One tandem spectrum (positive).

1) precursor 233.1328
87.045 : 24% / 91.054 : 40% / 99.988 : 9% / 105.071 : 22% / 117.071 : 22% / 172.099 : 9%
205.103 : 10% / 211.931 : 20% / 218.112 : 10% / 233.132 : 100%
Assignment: The ion is C18H17+. A better scan would help confirm this. Elutes at 220 s.

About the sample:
Mass spectrometer: Q Exactive
Preparation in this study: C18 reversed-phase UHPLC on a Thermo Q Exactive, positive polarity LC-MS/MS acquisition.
Run type: standard
Method: C18 RP-UHPLC, positive mode, Q Exactive
Dataset: ONR HumanStudy
MassIVE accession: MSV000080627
